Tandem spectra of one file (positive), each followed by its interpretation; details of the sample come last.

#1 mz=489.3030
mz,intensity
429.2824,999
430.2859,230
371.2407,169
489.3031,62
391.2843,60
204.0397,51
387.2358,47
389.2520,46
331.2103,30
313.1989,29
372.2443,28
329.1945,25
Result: Ion formula probably C23H46NaO9+. Confidence 0.70. RT 997 s.
Peaks: 489.3031 = C23H46NaO9+ precursor; 429.2824 = C21H42NaO7+ (loss of C2H4O2); 389.2520 = C18H38NaO7+; 387.2358 = C18H36NaO7+; 371.2407 = C18H36NaO6+

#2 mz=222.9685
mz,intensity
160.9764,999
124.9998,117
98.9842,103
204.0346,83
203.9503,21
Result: Ion formula probably C4H10Cl2O4P+. Class: Organic phosphoric acids and derivatives. Possibly formed in the source. Confidence 0.71. RT 846 s.

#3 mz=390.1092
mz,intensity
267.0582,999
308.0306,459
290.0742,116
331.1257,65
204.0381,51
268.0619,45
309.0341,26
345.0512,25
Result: Tentative formulas, best first: C16H19F3N3O3S+ (score 0.27, explains 81%); C16H21N3NaO5S+ (score 0.11, explains 87%). RT 805 s.

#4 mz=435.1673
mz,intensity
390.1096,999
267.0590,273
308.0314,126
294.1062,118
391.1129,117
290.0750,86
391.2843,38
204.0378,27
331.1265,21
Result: Tentative formulas, best first: C18H28N4NaO5S+ (score 0.10, explains 83%). Neutral losses: C2H7N to 390.1096. RT 812 s.

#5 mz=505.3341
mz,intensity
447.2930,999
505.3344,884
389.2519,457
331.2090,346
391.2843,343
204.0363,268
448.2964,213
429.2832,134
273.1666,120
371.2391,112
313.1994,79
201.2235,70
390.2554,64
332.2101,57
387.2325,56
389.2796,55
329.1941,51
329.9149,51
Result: [M+Na]+ of C24H50O9; best candidate, uncertain: PPG (8), CC(O)COC(C)COC(C)COC(C)COC(C)COC(C)COC(C)COC(C)CO. Class: Organooxygen compounds. Another ion of the same compound would help confirm this. Confidence 0.56. RT 868 s.
Peaks: 505.3344 = C24H50NaO9+ precursor; 447.2930 = C21H44NaO8+ (loss of C3H6O); 429.2832 = C21H42NaO7+ (loss of C3H8O2); 389.2519 = C18H38NaO7+; 331.2090 = C15H32NaO6+; 329.1941 = C15H30NaO6+; 313.1994 = C15H30NaO5+; 273.1666 = C12H26NaO5+

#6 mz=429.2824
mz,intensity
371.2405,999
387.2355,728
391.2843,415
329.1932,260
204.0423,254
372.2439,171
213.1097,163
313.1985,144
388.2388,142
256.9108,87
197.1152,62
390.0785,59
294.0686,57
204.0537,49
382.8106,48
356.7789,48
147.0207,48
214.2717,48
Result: Ion formula probably C21H42NaO7+. Confidence 0.54. RT 998 s.
Peaks: 387.2355 = C18H36NaO7+ (loss of C3H6); 371.2405 = C18H36NaO6+ (loss of C3H6O); 329.1932 = C15H30NaO6+; 313.1985 = C15H30NaO5+; 213.1097 = C9H18NaO4+; 197.1152 = C9H18NaO3+
Structure candidates for C21H42O7 [M+Na]+, most likely first: 23% C=CCOCC(C)OCC(C)OCC(C)OCC(C)OCC(C)OCC(C)O; 4% C=CCOC(C)COC(C)COC(C)COC(C)COC(C)COC(C)CO (in silico); 73% something else

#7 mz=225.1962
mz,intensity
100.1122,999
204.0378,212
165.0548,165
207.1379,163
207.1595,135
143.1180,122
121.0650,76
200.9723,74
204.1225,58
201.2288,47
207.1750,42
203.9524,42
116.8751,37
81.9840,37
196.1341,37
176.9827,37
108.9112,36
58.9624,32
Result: Likely Dicyclohexylurea, O=C(NC1CCCCC1)NC1CCCCC1 (C13H24N2O, [M+H]+). Confidence 0.77. RT 963 s.
Peaks: 143.1180 = C7H15N2O+ from *NC(=O)NC1CCCCC1; 121.0650 = C8H9O+; 100.1122 = C6H14N+ from *NC1CCCCC1
Structure candidates for C13H24N2O [M+H]+, most likely first: 77% Dicyclohexylurea, O=C(NC1CCCCC1)NC1CCCCC1; 23% something else

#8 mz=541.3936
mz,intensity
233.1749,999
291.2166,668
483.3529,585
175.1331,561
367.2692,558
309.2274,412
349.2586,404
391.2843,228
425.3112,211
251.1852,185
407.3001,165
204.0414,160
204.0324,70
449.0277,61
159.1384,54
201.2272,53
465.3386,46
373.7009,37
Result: Likely PPG (9), CC(O)COC(C)COC(C)COC(C)COC(C)COC(C)COC(C)COC(C)COC(C)CO (C27H56O10, [M+H]+). Confidence 0.73. RT 942 s.
Peaks: 483.3529 = C24H51O9+ (loss of C3H6O); 425.3112 = C21H45O8+; 407.3001 = C21H43O7+; 367.2692 = C18H39O7+; 349.2586 = C18H37O6+; 309.2274 = C15H33O6+; 291.2166 = C15H31O5+; 251.1852 = C12H27O5+; 233.1749 = C12H25O4+; 175.1331 = C9H19O3+; 159.1384 = C9H19O2+
Structure candidates for C27H56O10 [M+H]+, most likely first: 73% PPG (9), CC(O)COC(C)COC(C)COC(C)COC(C)COC(C)COC(C)COC(C)COC(C)CO; 27% something else

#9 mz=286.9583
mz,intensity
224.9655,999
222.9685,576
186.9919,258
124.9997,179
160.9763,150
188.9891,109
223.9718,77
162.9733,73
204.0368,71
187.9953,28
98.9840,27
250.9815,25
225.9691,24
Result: Likely inorganic or metal-containing ion. Confidence 0.80. RT 899 s.

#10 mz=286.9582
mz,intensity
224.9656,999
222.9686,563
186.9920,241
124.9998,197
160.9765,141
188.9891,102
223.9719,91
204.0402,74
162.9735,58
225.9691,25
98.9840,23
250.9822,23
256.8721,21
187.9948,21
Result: Ion formula probably C6H13Cl3O4P+. The selected precursor is its M+2 isotope peak. Confidence 0.87. RT 987 s.

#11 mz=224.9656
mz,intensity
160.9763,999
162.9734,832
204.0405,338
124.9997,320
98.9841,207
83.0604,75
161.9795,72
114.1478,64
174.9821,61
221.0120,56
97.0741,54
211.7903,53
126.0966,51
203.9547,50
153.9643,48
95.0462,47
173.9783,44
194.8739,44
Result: Likely inorganic or metal-containing ion. Confidence 0.80. RT 988 s.

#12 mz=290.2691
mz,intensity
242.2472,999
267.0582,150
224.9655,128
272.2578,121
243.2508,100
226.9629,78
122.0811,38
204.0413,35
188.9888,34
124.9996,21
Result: Ion formula probably C16H36NO3+. A better scan would help confirm this. Confidence 0.86. RT 1044 s.
Peaks: 272.2578 = C16H34NO2+ (loss of H2O); 242.2472 = C15H32NO+ (loss of CH4O2)

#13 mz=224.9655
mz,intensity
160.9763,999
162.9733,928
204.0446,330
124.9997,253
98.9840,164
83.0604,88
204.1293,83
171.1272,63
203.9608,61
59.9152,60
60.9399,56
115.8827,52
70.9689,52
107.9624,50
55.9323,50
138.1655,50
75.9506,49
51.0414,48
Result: Likely inorganic or metal-containing ion. Confidence 0.80. RT 1058 s.

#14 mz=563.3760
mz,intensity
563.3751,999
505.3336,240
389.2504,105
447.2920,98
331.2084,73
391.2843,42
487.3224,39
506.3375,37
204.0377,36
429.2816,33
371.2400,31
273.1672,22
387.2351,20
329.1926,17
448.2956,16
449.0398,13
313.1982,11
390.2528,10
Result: Tentatively PPG (9), CC(O)COC(C)COC(C)COC(C)COC(C)COC(C)COC(C)COC(C)COC(C)CO or a related isomer (C27H56O10, [M+Na]+). Confidence 0.60. RT 948 s.
Peaks: 563.3751 = C27H56NaO10+ precursor; 505.3336 = C24H50NaO9+ (loss of C3H6O); 447.2920 = C21H44NaO8+; 429.2816 = C21H42NaO7+; 391.2843 = C24H39O4+; 389.2504 = C18H38NaO7+; 387.2351 = C18H36NaO7+; 371.2400 = C18H36NaO6+; 331.2084 = C15H32NaO6+; 329.1926 = C15H30NaO6+; 313.1982 = C15H30NaO5+; 273.1672 = C12H26NaO5+
Structure candidates for C27H56O10 [M+Na]+, most likely first: 48% PPG (9), CC(O)COC(C)COC(C)COC(C)COC(C)COC(C)COC(C)COC(C)COC(C)CO; 52% something else

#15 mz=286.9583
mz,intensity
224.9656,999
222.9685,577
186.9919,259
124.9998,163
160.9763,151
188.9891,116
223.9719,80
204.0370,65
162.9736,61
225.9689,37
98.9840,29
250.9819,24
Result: Ion formula C6H13Cl3O4P+; adduct and structure open. The selected precursor is its M+2 isotope peak. Confidence 0.93. RT 850 s.

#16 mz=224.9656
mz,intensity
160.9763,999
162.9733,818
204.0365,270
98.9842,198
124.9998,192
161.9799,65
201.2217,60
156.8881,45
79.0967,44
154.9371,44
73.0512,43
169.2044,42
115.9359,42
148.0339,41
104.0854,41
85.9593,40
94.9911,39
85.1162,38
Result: Likely inorganic or metal-containing ion. Confidence 0.80. RT 851 s.

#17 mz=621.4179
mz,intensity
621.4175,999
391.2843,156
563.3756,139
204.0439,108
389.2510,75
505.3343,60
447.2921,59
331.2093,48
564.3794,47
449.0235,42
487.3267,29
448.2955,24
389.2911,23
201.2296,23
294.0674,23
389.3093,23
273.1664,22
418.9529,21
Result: Ion formula probably C30H62NaO11+. A better scan would help confirm this. RT 1041 s.

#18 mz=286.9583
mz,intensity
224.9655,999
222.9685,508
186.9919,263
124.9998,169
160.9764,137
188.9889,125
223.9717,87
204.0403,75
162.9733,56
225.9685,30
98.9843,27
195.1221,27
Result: Ion formula probably C6H13Cl3O4P+. The selected precursor is its M+2 isotope peak. RT 1015 s.

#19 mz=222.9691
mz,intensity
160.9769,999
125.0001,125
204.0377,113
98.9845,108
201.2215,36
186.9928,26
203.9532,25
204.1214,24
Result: Ion formula C4H10Cl2O4P+; adduct and structure open. Possibly formed in the source. RT 877 s.

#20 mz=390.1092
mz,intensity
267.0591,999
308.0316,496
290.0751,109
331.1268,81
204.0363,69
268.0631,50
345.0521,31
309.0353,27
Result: Tentative formulas, best first: C16H19F3N3O3S+ (score 0.40, explains 69%). RT 830 s.

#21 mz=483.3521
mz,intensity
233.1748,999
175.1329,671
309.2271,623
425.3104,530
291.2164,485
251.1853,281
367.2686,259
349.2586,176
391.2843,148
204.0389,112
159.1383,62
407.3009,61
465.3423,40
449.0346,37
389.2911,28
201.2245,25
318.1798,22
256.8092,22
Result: [M+H]+ of C24H50O9; best candidate, uncertain: PPG (8), CC(O)COC(C)COC(C)COC(C)COC(C)COC(C)COC(C)COC(C)CO. Class: Organooxygen compounds. Confidence 0.64. RT 859 s.
Peaks: 465.3423 = C24H49O8+ (loss of H2O); 425.3104 = C21H45O8+ (loss of C3H6O); 407.3009 = C21H43O7+ (loss of C3H8O2); 367.2686 = C18H39O7+; 349.2586 = C18H37O6+; 309.2271 = C15H33O6+; 291.2164 = C15H31O5+; 251.1853 = C12H27O5+; 233.1748 = C12H25O4+; 175.1329 = C9H19O3+; 159.1383 = C9H19O2+
Structure candidates for C24H50O9 [M+H]+, most likely first: 64% PPG (8), CC(O)COC(C)COC(C)COC(C)COC(C)COC(C)COC(C)COC(C)CO; 6% OCCCOCCCOCCCOCCCOCCCOCCCOCCCOCCCO; 30% something else

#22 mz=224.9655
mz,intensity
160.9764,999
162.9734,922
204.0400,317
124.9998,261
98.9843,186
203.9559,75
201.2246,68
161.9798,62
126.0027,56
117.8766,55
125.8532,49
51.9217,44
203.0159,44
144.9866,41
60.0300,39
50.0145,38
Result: Likely inorganic or metal-containing ion. Confidence 0.80. RT 911 s.

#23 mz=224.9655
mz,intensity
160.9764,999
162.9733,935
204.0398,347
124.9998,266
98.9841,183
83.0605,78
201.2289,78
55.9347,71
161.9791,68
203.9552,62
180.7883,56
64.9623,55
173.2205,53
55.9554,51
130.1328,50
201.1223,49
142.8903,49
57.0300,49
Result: Likely inorganic or metal-containing ion. Confidence 0.80. RT 1021 s.

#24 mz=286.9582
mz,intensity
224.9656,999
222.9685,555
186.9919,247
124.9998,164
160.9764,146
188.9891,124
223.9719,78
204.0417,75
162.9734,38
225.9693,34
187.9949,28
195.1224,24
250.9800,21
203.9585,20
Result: Ion formula probably C6H13Cl3O4P+. The selected precursor is its M+2 isotope peak. RT 1072 s.

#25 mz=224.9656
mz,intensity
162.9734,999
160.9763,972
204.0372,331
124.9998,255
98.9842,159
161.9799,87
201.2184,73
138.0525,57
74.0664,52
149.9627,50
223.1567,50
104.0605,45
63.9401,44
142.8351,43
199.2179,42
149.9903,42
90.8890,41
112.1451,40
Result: Likely inorganic or metal-containing ion. Confidence 0.80. RT 789 s.

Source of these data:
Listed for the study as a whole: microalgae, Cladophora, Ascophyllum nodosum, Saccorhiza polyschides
Mass spectrometer: LTQ Orbitrap
Preparation in this study: Cultures with HP-20 resin, cells and resin extracted with ethyl acetate, dissolved in methanol at 1 mg/mL; ACE C18 column, water/acetonitrile with 0.1% formic acid gradient, LTQ Orbitrap, positive ESI, data-dependent MS/MS.
Study design: Comparative untargeted metabolomics of ethyl acetate extracts from seven seaweeds and many microalgal strains from a culture collection, to explore chemical diversity across algal groups. A second analysis compares strains within genera, including four Dunaliella tertiolecta strains from different environments.
Extract: ethyl acetate
Strain: CCAP 66-4
Material: microalgal culture extract
Dataset: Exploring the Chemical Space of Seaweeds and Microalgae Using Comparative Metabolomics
